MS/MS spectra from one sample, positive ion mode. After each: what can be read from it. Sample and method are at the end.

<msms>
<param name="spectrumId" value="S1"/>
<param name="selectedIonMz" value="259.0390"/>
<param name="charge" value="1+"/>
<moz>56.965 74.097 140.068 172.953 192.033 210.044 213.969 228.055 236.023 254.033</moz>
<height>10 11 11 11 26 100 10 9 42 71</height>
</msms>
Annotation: Reads as metal adduct ion. Confidence 0.66. Retention time: 3.2 min.

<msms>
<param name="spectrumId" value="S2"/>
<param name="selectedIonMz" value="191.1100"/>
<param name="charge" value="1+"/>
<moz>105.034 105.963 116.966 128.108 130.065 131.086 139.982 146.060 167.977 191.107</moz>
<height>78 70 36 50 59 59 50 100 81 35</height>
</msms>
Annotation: Small ions: 128.108 C7H14NO+. Retention time: 3.8 min.

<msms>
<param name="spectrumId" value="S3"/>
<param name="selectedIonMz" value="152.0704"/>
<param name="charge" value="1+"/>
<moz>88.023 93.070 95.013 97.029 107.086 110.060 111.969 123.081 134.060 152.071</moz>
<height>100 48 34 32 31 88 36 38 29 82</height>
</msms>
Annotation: Best ion formula, uncertain: C8H10NO2+. A better scan would help confirm this. Retention time: 3.5 min.

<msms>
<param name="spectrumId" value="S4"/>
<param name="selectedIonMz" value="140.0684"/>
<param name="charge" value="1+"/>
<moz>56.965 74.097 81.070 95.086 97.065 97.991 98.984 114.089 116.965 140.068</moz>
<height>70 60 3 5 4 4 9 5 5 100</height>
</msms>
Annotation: No confident match or formula. Retention time: 3.4 min.

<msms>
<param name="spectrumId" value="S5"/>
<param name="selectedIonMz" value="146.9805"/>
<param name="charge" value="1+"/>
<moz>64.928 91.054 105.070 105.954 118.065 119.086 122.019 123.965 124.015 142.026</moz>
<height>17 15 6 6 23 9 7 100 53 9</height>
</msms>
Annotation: Unknown. Retention time: 3.2 min.

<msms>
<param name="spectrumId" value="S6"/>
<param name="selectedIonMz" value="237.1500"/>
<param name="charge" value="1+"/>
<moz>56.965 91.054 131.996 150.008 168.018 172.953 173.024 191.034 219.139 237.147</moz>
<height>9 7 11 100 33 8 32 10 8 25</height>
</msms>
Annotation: Best ion formula, uncertain: C14H21O3+. A better scan would help confirm this. Some main peaks are unassigned, so the spectrum may be mixed. Retention time: 3.2 min.

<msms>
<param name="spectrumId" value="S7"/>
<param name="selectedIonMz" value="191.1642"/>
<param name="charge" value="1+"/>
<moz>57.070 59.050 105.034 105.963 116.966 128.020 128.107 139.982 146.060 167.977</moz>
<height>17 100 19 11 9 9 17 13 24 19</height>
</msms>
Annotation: Likely formula C10H22O3 ([M+H]+, ion C10H23O3+). Class: Organooxygen compounds. Confidence 0.88. Retention time: 3.4 min.
Peak assignments: 57.070 = C4H9+; 59.050 = C3H7O+

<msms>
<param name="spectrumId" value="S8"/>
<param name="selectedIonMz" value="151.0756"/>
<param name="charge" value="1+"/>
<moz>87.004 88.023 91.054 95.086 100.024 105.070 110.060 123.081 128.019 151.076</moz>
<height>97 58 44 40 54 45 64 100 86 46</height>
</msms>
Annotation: The ion is C9H11O2+. Possibly formed in the source. Retention time: 3.7 min.

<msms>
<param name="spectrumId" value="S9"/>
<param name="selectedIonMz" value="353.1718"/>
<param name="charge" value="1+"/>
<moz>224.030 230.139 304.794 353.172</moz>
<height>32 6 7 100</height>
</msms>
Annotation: Best ion formula, uncertain: C17H25N2O6+. A better scan would help confirm this. Retention time: 3.7 min.

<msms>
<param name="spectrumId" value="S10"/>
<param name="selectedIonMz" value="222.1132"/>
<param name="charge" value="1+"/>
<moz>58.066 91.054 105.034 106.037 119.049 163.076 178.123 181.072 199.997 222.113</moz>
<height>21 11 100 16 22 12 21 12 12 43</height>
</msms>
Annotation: The ion is C12H16NO3+. A better scan would help confirm this. Confidence 0.97. Retention time: 3.3 min.
Peak assignments: 58.066 = C3H8N+; 91.054 = C7H7+; 105.034 = C7H5O+; 119.049 = C8H7O+; 163.076 = C10H11O2+ (C2H5NO lost); 178.123 = C11H16NO+ (CO2 lost); 222.113 = C12H16NO3+ precursor

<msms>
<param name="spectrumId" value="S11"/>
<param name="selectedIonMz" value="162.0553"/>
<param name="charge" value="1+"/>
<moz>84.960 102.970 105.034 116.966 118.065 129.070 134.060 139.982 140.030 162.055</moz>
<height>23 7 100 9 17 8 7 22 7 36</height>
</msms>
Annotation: Best ion formula, uncertain: C9H8NO2+. Confidence 0.90. Retention time: 3.2 min.
Peak assignments: 105.034 = C7H5O+ (C2H3NO lost); 118.065 = C8H8N+ (CO2 lost); 134.060 = C8H8NO+ (CO lost); 162.055 = C9H8NO2+ precursor
Structure candidates, most likely first: 30% Hippuric acid, O=C(O)CNC(=O)c1ccccc1 as [M+H-H2O]+; 3% 2-phenyloxazol-5(4H)-one, O=C1CN=C(c2ccccc2)O1 as [M+H]+; 67% other

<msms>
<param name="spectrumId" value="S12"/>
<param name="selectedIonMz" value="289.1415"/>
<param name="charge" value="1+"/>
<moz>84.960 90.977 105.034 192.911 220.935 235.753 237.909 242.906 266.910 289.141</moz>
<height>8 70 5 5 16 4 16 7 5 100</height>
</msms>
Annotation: Best ion formula, uncertain: C15H22NaO4+. Another ion of the same compound would help confirm this. Some main peaks are unassigned, so the spectrum may be mixed. Retention time: 3.3 min.

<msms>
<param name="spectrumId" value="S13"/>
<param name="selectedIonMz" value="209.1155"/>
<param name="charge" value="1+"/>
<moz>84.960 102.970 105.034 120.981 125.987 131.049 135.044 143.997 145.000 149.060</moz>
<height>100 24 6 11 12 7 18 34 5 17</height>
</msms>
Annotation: Best ion formula, uncertain: C10H18NaO3+. The call may need more than this one scan. Some main peaks are unassigned, so the spectrum may be mixed. Retention time: 3.6 min.

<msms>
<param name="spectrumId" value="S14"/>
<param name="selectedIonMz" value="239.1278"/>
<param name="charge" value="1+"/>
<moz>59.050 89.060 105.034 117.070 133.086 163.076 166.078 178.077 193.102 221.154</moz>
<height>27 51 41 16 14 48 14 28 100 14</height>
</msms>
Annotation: Likely formula C13H18O4 ([M+H]+, ion C13H19O4+). Confidence 0.77. Retention time: 3.8 min.
Peak assignments: 59.050 = C3H7O+; 89.060 = C4H9O2+; 105.034 = C7H5O+; 117.070 = C9H9+; 133.086 = C6H13O3+; 163.076 = C10H11O2+ (C3H8O2 lost); 166.078 = C13H10+•

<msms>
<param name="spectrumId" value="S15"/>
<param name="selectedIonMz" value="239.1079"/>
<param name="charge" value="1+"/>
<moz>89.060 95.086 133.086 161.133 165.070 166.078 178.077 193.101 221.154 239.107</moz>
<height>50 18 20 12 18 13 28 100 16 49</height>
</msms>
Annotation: Likely formula C16H14O2 ([M+H]+, ion C16H15O2+). Confidence 0.75. Retention time: 3.2 min.
Peak assignments: 165.070 = C13H9+ (C3H6O2 lost); 166.078 = C13H10+•; 178.077 = C14H10+•; 193.101 = C15H13+ (CH2O2 lost); 239.107 = C16H15O2+ precursor
Structure candidates, most likely first: 13% Cicloprofen, CC(C(=O)O)c1ccc2c(c1)Cc1ccccc1-2 as [M+H]+; 5% 2-[4-[hydroxy(phenyl)methyl]phenyl]propanoic acid, CC(C(=O)O)c1ccc(C(O)c2ccccc2)cc1 as [M+H-H2O]+; 82% other

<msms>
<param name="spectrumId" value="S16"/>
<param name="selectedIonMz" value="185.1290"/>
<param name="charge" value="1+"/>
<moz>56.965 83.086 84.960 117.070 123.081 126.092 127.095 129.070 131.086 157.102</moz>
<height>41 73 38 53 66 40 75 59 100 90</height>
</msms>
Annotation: The ion is C9H17N2O2+. A better scan would help confirm this. Some main peaks are unassigned, so the spectrum may be mixed. Retention time: 3.3 min.

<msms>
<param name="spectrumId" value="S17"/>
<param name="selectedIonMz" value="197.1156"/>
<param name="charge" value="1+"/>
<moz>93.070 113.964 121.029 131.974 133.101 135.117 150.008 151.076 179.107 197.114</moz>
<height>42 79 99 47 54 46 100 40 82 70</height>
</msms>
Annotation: Small ions: 135.117 C10H15+, 133.101 C10H13+, 93.070 C7H9+. Retention time: 3.3 min.

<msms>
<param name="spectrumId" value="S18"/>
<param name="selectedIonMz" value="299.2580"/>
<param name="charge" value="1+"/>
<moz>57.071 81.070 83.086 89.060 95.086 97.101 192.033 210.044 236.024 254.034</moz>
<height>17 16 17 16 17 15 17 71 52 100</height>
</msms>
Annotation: Likely formula C18H34O3 ([M+H]+, ion C18H35O3+). Some main peaks are unassigned, so the spectrum may be mixed. Retention time: 3.3 min.

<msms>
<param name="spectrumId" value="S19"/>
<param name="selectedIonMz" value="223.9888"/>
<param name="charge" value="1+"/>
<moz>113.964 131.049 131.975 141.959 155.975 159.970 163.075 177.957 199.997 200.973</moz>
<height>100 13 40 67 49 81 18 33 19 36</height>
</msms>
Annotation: Reads as inorganic or metal-containing ion. Confidence 0.80. Retention time: 3.5 min.

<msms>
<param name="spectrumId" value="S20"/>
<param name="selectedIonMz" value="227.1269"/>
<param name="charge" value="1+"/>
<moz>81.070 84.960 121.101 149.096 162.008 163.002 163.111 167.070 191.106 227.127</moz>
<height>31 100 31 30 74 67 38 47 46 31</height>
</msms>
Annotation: Best ion formula, uncertain: C12H19O4+. A better scan would help confirm this. Confidence 0.82. Retention time: 3.1 min.
Peak assignments: 81.070 = C6H9+; 121.101 = C9H13+; 149.096 = C10H13O+ (C2H6O3 lost); 163.111 = C11H15O+ (CH2O2 + H2O lost); 167.070 = C9H11O3+ (C3H8O lost); 191.106 = C12H15O2+ (2 H2O lost); 227.127 = C12H19O4+ precursor

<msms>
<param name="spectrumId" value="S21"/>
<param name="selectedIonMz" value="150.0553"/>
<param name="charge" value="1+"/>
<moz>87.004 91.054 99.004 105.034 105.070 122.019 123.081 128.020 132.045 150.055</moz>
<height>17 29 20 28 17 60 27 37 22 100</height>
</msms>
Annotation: The ion is C8H8NO2+. Retention time: 3.2 min.

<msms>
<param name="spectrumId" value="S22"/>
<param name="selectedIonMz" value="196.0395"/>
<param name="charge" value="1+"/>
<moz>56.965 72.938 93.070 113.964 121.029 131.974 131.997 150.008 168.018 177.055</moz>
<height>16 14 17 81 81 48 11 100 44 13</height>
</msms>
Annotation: Reads as calcium adduct ion (CaC6H10N3O2+). Confidence 0.67. Retention time: 3.4 min.

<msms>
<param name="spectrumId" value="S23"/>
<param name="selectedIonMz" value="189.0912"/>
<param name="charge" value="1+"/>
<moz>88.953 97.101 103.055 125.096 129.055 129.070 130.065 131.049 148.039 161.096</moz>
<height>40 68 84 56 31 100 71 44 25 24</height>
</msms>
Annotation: The ion is C12H13O2+. A better scan would help confirm this. Retention time: 3.3 min.

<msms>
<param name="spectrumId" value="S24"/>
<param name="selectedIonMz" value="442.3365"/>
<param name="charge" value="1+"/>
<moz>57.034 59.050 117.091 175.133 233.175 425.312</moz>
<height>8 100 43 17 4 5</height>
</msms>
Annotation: [M+NH4]+ of C21H44O8, probably PPG (7), CC(O)COC(C)COC(C)COC(C)COC(C)COC(C)COC(C)CO. Class: Organooxygen compounds. Confidence 0.86. Retention time: 3.5 min.
Peak assignments: 57.034 = C3H5O+; 59.050 = C3H7O+; 117.091 = C6H13O2+; 175.133 = C9H19O3+; 233.175 = C12H25O4+; 425.312 = C21H45O8+ (NH3 lost)
Structure candidates for C21H44O8 [M+NH4]+, most likely first: 86% PPG (7), CC(O)COC(C)COC(C)COC(C)COC(C)COC(C)COC(C)CO; 3% CC(O)COCC(C)OCC(C)OCC(C)OCC(C)OCC(C)OCC(C)O; 11% other

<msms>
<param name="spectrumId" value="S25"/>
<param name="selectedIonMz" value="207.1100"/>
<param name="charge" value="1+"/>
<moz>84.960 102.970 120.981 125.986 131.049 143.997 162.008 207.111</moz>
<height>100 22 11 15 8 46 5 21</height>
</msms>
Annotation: Best ion formula, uncertain: C9H16N2NaO2+. Another ion of the same compound would help confirm this. Some main peaks are unassigned, so the spectrum may be mixed. Retention time: 3.4 min.

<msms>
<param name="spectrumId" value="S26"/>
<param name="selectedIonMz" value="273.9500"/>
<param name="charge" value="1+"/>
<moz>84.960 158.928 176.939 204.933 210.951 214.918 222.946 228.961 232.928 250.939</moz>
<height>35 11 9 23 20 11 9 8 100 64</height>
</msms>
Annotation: Reads as inorganic or metal-containing ion. Confidence 0.80. Retention time: 3.5 min.

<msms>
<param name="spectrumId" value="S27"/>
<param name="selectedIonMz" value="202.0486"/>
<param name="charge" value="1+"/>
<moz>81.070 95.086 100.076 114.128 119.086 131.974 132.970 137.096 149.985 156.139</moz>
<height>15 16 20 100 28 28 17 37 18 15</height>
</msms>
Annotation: No confident match or formula. Retention time: 3.2 min.

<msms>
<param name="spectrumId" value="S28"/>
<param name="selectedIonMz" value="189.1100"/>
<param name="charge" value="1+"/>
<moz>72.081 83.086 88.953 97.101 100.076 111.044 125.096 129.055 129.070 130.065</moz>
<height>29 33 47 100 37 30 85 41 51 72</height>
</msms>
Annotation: Likely formula C9H16O4 ([M+H]+, ion C9H17O4+). Retention time: 3.4 min.

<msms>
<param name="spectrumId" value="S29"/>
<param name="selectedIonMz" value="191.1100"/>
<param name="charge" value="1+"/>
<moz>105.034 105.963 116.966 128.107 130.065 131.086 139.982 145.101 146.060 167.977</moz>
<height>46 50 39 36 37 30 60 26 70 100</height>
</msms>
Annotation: Small ions: 128.107 C7H14NO+. Retention time: 3.1 min.

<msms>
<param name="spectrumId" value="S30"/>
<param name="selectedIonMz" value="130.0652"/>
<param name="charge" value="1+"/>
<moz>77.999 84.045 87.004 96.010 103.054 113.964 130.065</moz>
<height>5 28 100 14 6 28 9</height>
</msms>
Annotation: Small ions: 103.054 C8H7+. Retention time: 3.1 min.

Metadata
MS platform: Q Exactive
Study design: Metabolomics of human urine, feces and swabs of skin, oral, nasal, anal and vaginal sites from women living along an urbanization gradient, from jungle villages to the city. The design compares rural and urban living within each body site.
Method: C18 positive ESI, Q Exactive
Run type: blank
Title: Amerindians UrbanizationGradient
Tags: feces, urine, skin, urban
